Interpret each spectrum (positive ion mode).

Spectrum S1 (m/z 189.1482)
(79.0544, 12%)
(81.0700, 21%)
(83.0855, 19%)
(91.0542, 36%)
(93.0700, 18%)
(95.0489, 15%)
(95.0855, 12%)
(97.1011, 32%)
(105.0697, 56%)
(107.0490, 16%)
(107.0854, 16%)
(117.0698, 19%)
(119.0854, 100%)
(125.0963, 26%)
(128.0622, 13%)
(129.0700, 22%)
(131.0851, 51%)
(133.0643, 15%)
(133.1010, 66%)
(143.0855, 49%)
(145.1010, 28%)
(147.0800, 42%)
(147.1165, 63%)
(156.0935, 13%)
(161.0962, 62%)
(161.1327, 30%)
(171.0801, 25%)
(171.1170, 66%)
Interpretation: Likely formula C10H20O3 ([M+H]+, ion C10H21O3+). Eluted at 239 s.

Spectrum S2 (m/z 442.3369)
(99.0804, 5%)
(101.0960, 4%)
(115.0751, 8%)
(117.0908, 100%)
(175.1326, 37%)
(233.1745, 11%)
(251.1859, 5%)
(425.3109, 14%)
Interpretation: [M+NH4]+ of C21H44O8, probably PPG (7), CC(O)COC(C)COC(C)COC(C)COC(C)COC(C)COC(C)CO. (p = 0.76). Eluted at 240 s.
Assigned peaks: m/z 425.3109 C21H45O8+ (NH3 lost); m/z 233.1745 C12H25O4+; m/z 175.1326 C9H19O3+; m/z 117.0908 C6H13O2+; m/z 115.0751 C6H11O2+; m/z 99.0804 C6H11O+
Ranked candidates for C21H44O8 [M+NH4]+: PPG (7), CC(O)COC(C)COC(C)COC(C)COC(C)COC(C)COC(C)CO 76%; CC(O)COCC(C)OCC(C)OCC(C)OCC(C)OCC(C)OCC(C)O 4%; not listed 20%

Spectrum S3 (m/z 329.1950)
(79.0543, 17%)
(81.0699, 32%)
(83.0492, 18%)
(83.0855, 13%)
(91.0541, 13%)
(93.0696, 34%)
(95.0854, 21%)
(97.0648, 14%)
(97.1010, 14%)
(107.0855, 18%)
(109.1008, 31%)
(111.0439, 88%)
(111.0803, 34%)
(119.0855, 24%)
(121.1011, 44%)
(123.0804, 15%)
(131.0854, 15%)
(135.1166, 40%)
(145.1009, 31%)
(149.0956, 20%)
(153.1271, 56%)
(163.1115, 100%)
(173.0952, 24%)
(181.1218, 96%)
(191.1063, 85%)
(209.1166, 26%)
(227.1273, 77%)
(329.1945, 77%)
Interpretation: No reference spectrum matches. Tentative formulas, best first: C17H29O6+ (93% of fragment height). Assuming C17H29O6+: fragments: 227.1273 C12H19O4+, 209.1166 C12H17O3+, 181.1218 C11H17O2+, 173.0952 C12H13O+, 163.1115 C11H15O+, 153.1271 C10H17O+, 149.0956 C10H13O+, 145.1009 C11H13+, 135.1166 C10H15+, 131.0854 C10H11+, 123.0804 C8H11O+, 121.1011 C9H13+, 119.0855 C9H11+, 111.0803 C7H11O+, 111.0439 C6H7O2+, 109.1008 C8H13+, 107.0855 C8H11+, 97.1010 C7H13+, 97.0648 C6H9O+, 95.0854 C7H11+, 93.0696 C7H9+, 91.0541 C7H7+, 83.0855 C6H11+, 83.0492 C5H7O+, 81.0699 C6H9+, 79.0543 C6H7+. Eluted at 241 s.

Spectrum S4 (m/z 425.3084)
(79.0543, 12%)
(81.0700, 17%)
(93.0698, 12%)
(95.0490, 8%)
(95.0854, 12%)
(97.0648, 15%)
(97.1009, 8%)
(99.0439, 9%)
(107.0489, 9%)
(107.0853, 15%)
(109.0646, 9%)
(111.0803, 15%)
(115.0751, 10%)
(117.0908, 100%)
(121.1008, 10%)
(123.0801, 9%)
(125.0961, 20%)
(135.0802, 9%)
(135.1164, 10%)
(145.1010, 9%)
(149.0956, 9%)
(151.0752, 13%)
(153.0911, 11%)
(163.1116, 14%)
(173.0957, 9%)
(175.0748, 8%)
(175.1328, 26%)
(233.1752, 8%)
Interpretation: [M+H]+ of C21H44O8; probably PPG (7), CC(O)COC(C)COC(C)COC(C)COC(C)COC(C)COC(C)CO or a near isomer. Class: Organooxygen compounds. (p = 0.81). Eluted at 242 s.
Assigned peaks: m/z 233.1752 C12H25O4+; m/z 175.1328 C9H19O3+; m/z 175.0748 C11H11O2+; m/z 173.0957 C12H13O+; m/z 163.1116 C11H15O+; m/z 153.0911 C9H13O2+; m/z 151.0752 C9H11O2+; m/z 149.0956 C10H13O+; m/z 145.1010 C11H13+; m/z 135.1164 C10H15+; m/z 123.0801 C8H11O+; m/z 121.1008 C9H13+; m/z 117.0908 C6H13O2+; m/z 115.0751 C6H11O2+; m/z 111.0803 C7H11O+; m/z 109.0646 C7H9O+; m/z 107.0853 C8H11+; m/z 107.0489 C7H7O+; m/z 99.0439 C5H7O2+; m/z 97.1009 C7H13+; m/z 97.0648 C6H9O+; m/z 95.0854 C7H11+; m/z 95.0490 C6H7O+; m/z 93.0698 C7H9+; m/z 81.0700 C6H9+; m/z 79.0543 C6H7+
Ranked candidates for C21H44O8 [M+H]+: PPG (7), CC(O)COC(C)COC(C)COC(C)COC(C)COC(C)COC(C)CO 42%; CC(O)C(C)OCC(COC(C)C(C)O)(COC(C)C(C)O)C(O)C(C)C(C)O 4%; OCCCOCCCOCCCOCCCOCCCOCCCOCCCO 3%; not listed 51%

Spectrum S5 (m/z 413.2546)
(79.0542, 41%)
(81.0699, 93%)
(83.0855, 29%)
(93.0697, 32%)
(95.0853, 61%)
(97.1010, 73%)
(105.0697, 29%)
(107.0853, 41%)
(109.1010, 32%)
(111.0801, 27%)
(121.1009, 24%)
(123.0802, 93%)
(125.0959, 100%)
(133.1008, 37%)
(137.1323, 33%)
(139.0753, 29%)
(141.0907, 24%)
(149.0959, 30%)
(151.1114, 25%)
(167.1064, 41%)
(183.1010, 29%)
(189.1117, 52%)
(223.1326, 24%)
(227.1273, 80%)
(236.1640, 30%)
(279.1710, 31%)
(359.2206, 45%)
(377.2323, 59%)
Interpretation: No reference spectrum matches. Tentative formulas, best first: C23H33N4O3+ (85% of fragment height); C21H38N2O4P+ (95% of fragment height). By mass alone: 151.1114 C10H15O+, 149.0959 C10H13O+, 141.0907 C8H13O2+, 139.0753 C8H11O2+, 137.1323 C10H17+, 133.1008 C10H13+, 123.0802 C8H11O+, 121.1009 C9H13+, 111.0801 C7H11O+, 109.1010 C8H13+, 107.0853 C8H11+, 105.0697 C8H9+, 97.1010 C7H13+, 95.0853 C7H11+, 93.0697 C7H9+, 83.0855 C6H11+, 81.0699 C6H9+, 79.0542 C6H7+. Eluted at 242 s.

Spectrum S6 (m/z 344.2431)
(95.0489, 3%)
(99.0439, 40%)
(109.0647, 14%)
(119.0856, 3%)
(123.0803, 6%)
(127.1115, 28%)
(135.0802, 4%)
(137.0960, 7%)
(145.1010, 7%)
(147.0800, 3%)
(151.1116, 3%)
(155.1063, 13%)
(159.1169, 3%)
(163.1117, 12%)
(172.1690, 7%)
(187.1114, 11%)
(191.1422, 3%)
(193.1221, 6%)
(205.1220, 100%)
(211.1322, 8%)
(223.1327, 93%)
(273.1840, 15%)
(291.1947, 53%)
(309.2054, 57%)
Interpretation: Likely formula C18H30O5 ([M+NH4]+, ion C18H34NO5+). (p = 0.91). Eluted at 242 s.
Assigned peaks: m/z 309.2054 C18H29O4+ (H2O + NH3 lost); m/z 291.1947 C18H27O3+ (2 H2O + NH3 lost); m/z 273.1840 C18H25O2+ (H9NO3 lost); m/z 211.1322 C12H19O3+; m/z 187.1114 C13H15O+; m/z 172.1690 C10H22NO+; m/z 163.1117 C11H15O+; m/z 155.1063 C9H15O2+; m/z 145.1010 C11H13+; m/z 137.0960 C9H13O+; m/z 127.1115 C8H15O+; m/z 123.0803 C8H11O+; m/z 109.0647 C7H9O+; m/z 99.0439 C5H7O2+

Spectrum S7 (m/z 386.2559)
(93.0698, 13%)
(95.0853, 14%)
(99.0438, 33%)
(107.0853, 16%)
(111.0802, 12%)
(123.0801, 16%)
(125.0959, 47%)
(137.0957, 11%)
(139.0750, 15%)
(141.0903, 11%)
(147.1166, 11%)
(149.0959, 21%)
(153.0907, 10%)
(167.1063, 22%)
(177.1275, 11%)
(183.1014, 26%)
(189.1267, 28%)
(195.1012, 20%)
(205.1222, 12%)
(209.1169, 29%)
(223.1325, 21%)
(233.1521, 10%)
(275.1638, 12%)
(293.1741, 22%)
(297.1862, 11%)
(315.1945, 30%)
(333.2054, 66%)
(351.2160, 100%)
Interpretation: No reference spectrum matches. No formula scored well. By mass alone: 149.0959 C10H13O+, 147.1166 C11H15+, 137.0957 C9H13O+, 123.0801 C8H11O+, 111.0802 C7H11O+, 107.0853 C8H11+, 99.0438 C5H7O2+, 95.0853 C7H11+, 93.0698 C7H9+. Eluted at 243 s.

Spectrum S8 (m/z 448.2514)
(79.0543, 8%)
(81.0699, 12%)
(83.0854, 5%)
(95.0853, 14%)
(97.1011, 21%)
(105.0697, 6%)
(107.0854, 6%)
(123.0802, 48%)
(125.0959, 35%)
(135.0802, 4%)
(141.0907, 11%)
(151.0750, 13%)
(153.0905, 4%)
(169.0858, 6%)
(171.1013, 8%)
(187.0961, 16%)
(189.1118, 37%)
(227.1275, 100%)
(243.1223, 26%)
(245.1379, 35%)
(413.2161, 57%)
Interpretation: Tentative composition C21H38NO9+. Eluted at 243 s.
Assigned peaks: m/z 413.2161 C21H33O8+ (H2O + NH3 lost); m/z 245.1379 C12H21O5+; m/z 243.1223 C12H19O5+; m/z 227.1275 C12H19O4+; m/z 189.1118 C9H17O4+; m/z 187.0961 C9H15O4+; m/z 171.1013 C9H15O3+; m/z 169.0858 C9H13O3+; m/z 153.0905 C9H13O2+; m/z 151.0750 C9H11O2+; m/z 141.0907 C8H13O2+; m/z 123.0802 C8H11O+; m/z 107.0854 C8H11+; m/z 105.0697 C8H9+; m/z 97.1011 C7H13+; m/z 95.0853 C7H11+; m/z 83.0854 C6H11+; m/z 81.0699 C6H9+; m/z 79.0543 C6H7+

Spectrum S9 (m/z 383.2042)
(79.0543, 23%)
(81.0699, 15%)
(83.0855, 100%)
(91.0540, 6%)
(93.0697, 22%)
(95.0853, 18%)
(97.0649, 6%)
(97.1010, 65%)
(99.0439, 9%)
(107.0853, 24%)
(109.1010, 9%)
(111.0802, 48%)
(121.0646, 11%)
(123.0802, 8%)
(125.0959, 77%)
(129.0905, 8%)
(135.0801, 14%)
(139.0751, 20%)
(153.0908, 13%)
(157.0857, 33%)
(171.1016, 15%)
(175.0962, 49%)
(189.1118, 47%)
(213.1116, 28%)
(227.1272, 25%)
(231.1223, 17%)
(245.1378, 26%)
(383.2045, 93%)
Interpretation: Tentative composition C20H31O7+. Another ion of the same compound would help confirm this. (p = 0.56). Eluted at 244 s.
Assigned peaks: m/z 383.2045 precursor; m/z 245.1378 C12H21O5+; m/z 231.1223 C11H19O5+; m/z 227.1272 C12H19O4+; m/z 213.1116 C11H17O4+; m/z 189.1118 C9H17O4+; m/z 175.0962 C8H15O4+; m/z 171.1016 C9H15O3+; m/z 157.0857 C8H13O3+; m/z 153.0908 C9H13O2+; m/z 139.0751 C8H11O2+; m/z 129.0905 C7H13O2+; m/z 123.0802 C8H11O+; m/z 121.0646 C8H9O+; m/z 111.0802 C7H11O+; m/z 109.1010 C8H13+; m/z 107.0853 C8H11+; m/z 99.0439 C5H7O2+; m/z 97.1010 C7H13+; m/z 97.0649 C6H9O+; m/z 95.0853 C7H11+; m/z 93.0697 C7H9+; m/z 91.0540 C7H7+; m/z 83.0855 C6H11+; m/z 81.0699 C6H9+; m/z 79.0543 C6H7+

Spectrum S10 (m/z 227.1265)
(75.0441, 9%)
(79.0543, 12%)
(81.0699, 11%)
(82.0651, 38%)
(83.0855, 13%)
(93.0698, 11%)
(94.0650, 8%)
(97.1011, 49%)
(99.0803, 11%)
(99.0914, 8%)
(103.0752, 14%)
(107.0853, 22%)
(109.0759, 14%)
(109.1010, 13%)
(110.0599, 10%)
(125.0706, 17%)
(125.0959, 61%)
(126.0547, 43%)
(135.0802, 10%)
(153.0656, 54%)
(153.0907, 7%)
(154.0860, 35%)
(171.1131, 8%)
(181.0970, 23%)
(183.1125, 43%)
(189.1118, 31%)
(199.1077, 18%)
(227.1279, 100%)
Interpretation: Tentative composition C12H19O4+. A better scan would help confirm this. Eluted at 244 s.

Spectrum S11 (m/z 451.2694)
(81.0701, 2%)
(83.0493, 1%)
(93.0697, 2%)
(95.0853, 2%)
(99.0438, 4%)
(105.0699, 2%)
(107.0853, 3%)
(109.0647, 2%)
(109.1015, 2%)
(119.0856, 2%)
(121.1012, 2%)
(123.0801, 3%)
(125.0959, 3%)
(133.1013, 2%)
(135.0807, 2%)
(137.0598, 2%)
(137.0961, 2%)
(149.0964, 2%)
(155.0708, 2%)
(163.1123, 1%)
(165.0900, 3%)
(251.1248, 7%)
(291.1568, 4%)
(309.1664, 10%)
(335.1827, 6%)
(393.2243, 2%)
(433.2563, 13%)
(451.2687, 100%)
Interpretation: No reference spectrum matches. No formula scored well. By mass alone: 149.0964 C10H13O+, 137.0961 C9H13O+, 137.0598 C8H9O2+, 133.1013 C10H13+, 123.0801 C8H11O+, 121.1012 C9H13+, 119.0856 C9H11+, 109.1015 C8H13+, 109.0647 C7H9O+, 107.0853 C8H11+, 105.0699 C8H9+, 99.0438 C5H7O2+, 95.0853 C7H11+, 93.0697 C7H9+, 83.0493 C5H7O+, 81.0701 C6H9+. Eluted at 245 s.

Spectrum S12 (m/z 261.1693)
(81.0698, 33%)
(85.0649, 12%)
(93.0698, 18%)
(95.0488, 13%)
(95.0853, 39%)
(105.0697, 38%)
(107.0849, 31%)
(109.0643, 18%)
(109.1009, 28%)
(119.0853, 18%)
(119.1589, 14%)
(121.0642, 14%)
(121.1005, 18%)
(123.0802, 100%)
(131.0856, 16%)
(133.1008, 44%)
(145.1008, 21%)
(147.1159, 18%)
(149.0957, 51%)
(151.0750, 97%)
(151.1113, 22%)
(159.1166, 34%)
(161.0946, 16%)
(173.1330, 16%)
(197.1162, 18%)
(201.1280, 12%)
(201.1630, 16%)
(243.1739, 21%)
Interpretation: Likely formula C13H24O5 ([M+H]+, ion C13H25O5+). Class: Fatty Acyls. A better scan would help confirm this. (p = 0.91). Eluted at 245 s.
Assigned peaks: m/z 197.1162 C11H17O3+ (C2H8O2 lost); m/z 159.1166 C12H15+; m/z 151.1113 C10H15O+; m/z 149.0957 C10H13O+; m/z 147.1159 C11H15+; m/z 145.1008 C11H13+; m/z 133.1008 C10H13+; m/z 131.0856 C10H11+; m/z 123.0802 C8H11O+; m/z 121.1005 C9H13+; m/z 121.0642 C8H9O+; m/z 119.0853 C9H11+; m/z 109.1009 C8H13+; m/z 109.0643 C7H9O+; m/z 107.0849 C8H11+; m/z 105.0697 C8H9+; m/z 95.0853 C7H11+; m/z 95.0488 C6H7O+; m/z 93.0698 C7H9+; m/z 85.0649 C5H9O+; m/z 81.0698 C6H9+
Ranked candidates for C13H24O5 [M+H]+: CCOC(=O)CCCCC(O)CCC(=O)OCC (in silico) 11%; not listed 89%

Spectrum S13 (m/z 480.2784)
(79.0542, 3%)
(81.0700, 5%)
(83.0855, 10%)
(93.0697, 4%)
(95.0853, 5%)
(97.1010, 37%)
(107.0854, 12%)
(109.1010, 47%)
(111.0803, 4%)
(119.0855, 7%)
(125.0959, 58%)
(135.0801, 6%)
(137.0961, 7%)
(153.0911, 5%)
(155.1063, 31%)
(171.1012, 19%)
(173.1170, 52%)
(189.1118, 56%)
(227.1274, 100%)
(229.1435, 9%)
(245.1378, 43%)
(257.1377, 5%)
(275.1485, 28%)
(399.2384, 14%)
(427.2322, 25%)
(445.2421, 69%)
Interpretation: Tentative composition C22H42NO10+. Eluted at 245 s.
Assigned peaks: m/z 445.2421 C22H37O9+ (H2O + NH3 lost); m/z 427.2322 C22H35O8+ (2 H2O + NH3 lost); m/z 399.2384 C21H35O7+ (CH7NO3 lost); m/z 275.1485 C13H23O6+; m/z 257.1377 C13H21O5+; m/z 245.1378 C12H21O5+; m/z 229.1435 C12H21O4+; m/z 227.1274 C12H19O4+; m/z 189.1118 C9H17O4+; m/z 173.1170 C9H17O3+; m/z 171.1012 C9H15O3+; m/z 155.1063 C9H15O2+; m/z 153.0911 C9H13O2+; m/z 137.0961 C9H13O+; m/z 119.0855 C9H11+; m/z 109.1010 C8H13+; m/z 107.0854 C8H11+; m/z 97.1010 C7H13+; m/z 95.0853 C7H11+; m/z 93.0697 C7H9+; m/z 83.0855 C6H11+; m/z 81.0700 C6H9+

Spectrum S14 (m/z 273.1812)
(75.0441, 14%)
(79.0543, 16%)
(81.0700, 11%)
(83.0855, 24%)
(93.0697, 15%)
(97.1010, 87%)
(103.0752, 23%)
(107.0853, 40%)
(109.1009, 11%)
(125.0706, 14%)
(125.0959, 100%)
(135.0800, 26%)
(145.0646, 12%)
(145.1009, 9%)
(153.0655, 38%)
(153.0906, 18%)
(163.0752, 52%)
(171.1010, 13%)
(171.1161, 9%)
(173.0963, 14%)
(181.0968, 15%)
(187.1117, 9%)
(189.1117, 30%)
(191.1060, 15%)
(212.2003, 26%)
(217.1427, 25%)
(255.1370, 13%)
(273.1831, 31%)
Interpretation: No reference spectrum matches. Tentative formulas, best first: C13H25N2O4+ (85% of fragment height). The first would be C13H24N2O4 as [M+H]+. Assuming C13H25N2O4+: assigned ions: 217.1427 C11H21O4+, 191.1060 C12H15O2+, 189.1117 C9H17O4+, 173.0963 C12H13O+, 171.1010 C9H15O3+, 163.0752 C10H11O2+, 153.0906 C9H13O2+, 145.1009 C11H13+, 145.0646 C10H9O+, 125.0706 C6H9N2O+, 109.1009 C8H13+, 107.0853 C8H11+, 103.0752 C5H11O2+, 97.1010 C7H13+, 93.0697 C7H9+, 83.0855 C6H11+, 81.0700 C6H9+, 79.0543 C6H7+, 75.0441 C3H7O2+. Eluted at 246 s.

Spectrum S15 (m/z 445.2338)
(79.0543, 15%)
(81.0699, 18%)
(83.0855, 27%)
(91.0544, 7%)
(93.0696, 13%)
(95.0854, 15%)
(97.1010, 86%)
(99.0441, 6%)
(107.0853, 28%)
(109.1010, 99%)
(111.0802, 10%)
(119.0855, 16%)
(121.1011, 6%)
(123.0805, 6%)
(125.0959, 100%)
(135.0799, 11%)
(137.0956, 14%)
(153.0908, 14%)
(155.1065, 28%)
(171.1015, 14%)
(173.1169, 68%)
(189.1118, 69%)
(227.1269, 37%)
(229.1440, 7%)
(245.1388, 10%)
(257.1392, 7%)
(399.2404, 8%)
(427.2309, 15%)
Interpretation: Tentative composition C24H38KO5+. Another ion of the same compound would help confirm this. (p = 0.62). Eluted at 247 s.
Assigned peaks: m/z 245.1388 C12H21O5+; m/z 229.1440 C12H21O4+; m/z 227.1269 C12H19O4+; m/z 189.1118 C9H17O4+; m/z 173.1169 C9H17O3+; m/z 171.1015 C9H15O3+; m/z 155.1065 C9H15O2+; m/z 153.0908 C9H13O2+; m/z 137.0956 C9H13O+; m/z 123.0805 C8H11O+; m/z 121.1011 C9H13+; m/z 119.0855 C9H11+; m/z 111.0802 C7H11O+; m/z 109.1010 C8H13+; m/z 107.0853 C8H11+; m/z 99.0441 C5H7O2+; m/z 97.1010 C7H13+; m/z 95.0854 C7H11+; m/z 93.0696 C7H9+; m/z 91.0544 C7H7+; m/z 83.0855 C6H11+; m/z 81.0699 C6H9+; m/z 79.0543 C6H7+

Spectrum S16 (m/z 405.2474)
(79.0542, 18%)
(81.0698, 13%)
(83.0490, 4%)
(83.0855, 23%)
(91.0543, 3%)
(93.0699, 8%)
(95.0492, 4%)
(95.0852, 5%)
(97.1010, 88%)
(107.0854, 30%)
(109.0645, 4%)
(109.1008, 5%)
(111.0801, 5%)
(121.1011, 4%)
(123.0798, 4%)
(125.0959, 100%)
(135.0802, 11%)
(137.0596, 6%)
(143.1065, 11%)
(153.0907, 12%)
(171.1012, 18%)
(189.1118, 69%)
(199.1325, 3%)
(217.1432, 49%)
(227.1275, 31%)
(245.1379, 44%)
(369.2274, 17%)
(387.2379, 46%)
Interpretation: Tentative composition C20H37O8+. Eluted at 248 s.
Assigned peaks: m/z 387.2379 C20H35O7+ (H2O lost); m/z 369.2274 C20H33O6+ (2 H2O lost); m/z 245.1379 C12H21O5+; m/z 227.1275 C12H19O4+; m/z 217.1432 C11H21O4+; m/z 189.1118 C9H17O4+; m/z 171.1012 C9H15O3+; m/z 153.0907 C9H13O2+; m/z 143.1065 C8H15O2+; m/z 137.0596 C8H9O2+; m/z 123.0798 C8H11O+; m/z 121.1011 C9H13+; m/z 111.0801 C7H11O+; m/z 109.1008 C8H13+; m/z 107.0854 C8H11+; m/z 97.1010 C7H13+; m/z 95.0852 C7H11+; m/z 95.0492 C6H7O+; m/z 93.0699 C7H9+; m/z 83.0855 C6H11+; m/z 83.0490 C5H7O+; m/z 81.0698 C6H9+; m/z 79.0542 C6H7+

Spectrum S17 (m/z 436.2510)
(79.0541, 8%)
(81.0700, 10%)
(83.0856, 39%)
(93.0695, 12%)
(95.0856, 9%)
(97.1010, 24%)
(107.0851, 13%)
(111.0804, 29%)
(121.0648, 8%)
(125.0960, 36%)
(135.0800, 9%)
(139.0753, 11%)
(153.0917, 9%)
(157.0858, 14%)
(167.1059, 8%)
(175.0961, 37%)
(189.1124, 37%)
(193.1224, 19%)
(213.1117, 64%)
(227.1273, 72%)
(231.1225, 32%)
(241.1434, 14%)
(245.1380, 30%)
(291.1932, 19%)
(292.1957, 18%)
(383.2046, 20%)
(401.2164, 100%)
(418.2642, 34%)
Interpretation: Tentative composition C20H38NO9+. Eluted at 249 s.
Assigned peaks: m/z 401.2164 C20H33O8+ (H2O + NH3 lost); m/z 383.2046 C20H31O7+ (2 H2O + NH3 lost); m/z 245.1380 C12H21O5+; m/z 241.1434 C13H21O4+; m/z 231.1225 C11H19O5+; m/z 227.1273 C12H19O4+; m/z 213.1117 C11H17O4+; m/z 193.1224 C12H17O2+; m/z 189.1124 C9H17O4+; m/z 175.0961 C8H15O4+; m/z 167.1059 C10H15O2+; m/z 157.0858 C8H13O3+; m/z 153.0917 C9H13O2+; m/z 139.0753 C8H11O2+; m/z 121.0648 C8H9O+; m/z 111.0804 C7H11O+; m/z 107.0851 C8H11+; m/z 97.1010 C7H13+; m/z 95.0856 C7H11+; m/z 93.0695 C7H9+; m/z 83.0856 C6H11+; m/z 81.0700 C6H9+; m/z 79.0541 C6H7+

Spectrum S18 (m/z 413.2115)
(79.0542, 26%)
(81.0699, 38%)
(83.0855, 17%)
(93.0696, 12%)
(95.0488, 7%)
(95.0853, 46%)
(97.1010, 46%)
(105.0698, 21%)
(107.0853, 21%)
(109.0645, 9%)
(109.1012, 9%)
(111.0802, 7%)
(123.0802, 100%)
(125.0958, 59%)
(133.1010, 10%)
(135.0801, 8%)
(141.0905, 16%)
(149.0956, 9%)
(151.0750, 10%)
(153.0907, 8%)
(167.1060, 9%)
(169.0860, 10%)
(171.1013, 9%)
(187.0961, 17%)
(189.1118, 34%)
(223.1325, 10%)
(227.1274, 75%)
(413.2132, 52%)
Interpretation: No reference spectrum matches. Tentative formulas, best first: C16H33N2O10+ (100% of fragment height). By mass alone: 171.1013 C9H15O3+, 169.0860 C9H13O3+, 149.0956 C10H13O+, 141.0905 C8H13O2+, 133.1010 C10H13+, 123.0802 C8H11O+, 111.0802 C7H11O+, 109.1012 C8H13+, 109.0645 C7H9O+, 107.0853 C8H11+, 105.0698 C8H9+, 97.1010 C7H13+, 95.0853 C7H11+, 95.0488 C6H7O+, 93.0696 C7H9+, 83.0855 C6H11+, 81.0699 C6H9+, 79.0542 C6H7+. Eluted at 249 s.

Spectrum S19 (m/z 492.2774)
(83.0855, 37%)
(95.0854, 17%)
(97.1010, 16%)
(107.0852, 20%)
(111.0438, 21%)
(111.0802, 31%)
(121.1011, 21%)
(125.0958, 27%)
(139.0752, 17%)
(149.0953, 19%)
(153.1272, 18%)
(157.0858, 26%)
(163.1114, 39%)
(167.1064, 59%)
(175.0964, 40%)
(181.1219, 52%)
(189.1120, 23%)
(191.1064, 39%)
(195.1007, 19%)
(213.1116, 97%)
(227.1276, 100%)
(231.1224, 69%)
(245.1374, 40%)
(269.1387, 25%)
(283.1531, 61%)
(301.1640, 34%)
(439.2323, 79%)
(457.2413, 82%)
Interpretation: Tentative composition C23H42NO10+. Eluted at 250 s.
Assigned peaks: m/z 457.2413 C23H37O9+ (H2O + NH3 lost); m/z 439.2323 C23H35O8+ (2 H2O + NH3 lost); m/z 301.1640 C15H25O6+; m/z 283.1531 C15H23O5+; m/z 269.1387 C14H21O5+; m/z 245.1374 C12H21O5+; m/z 231.1224 C11H19O5+; m/z 227.1276 C12H19O4+; m/z 213.1116 C11H17O4+; m/z 195.1007 C11H15O3+; m/z 191.1064 C12H15O2+; m/z 189.1120 C9H17O4+; m/z 181.1219 C11H17O2+; m/z 175.0964 C8H15O4+; m/z 167.1064 C10H15O2+; m/z 163.1114 C11H15O+; m/z 157.0858 C8H13O3+; m/z 153.1272 C10H17O+; m/z 149.0953 C10H13O+; m/z 139.0752 C8H11O2+; m/z 121.1011 C9H13+; m/z 111.0802 C7H11O+; m/z 111.0438 C6H7O2+; m/z 107.0852 C8H11+; m/z 97.1010 C7H13+; m/z 95.0854 C7H11+; m/z 83.0855 C6H11+

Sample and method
Organism listed for the study: Homo sapiens
Acquired on: Q Exactive
Study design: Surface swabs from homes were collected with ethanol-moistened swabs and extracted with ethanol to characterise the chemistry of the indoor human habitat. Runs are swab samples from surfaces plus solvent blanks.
Setting: house
Material: surface swab
Extract: ethanol
Dataset: Homechem LCMS data
Tags: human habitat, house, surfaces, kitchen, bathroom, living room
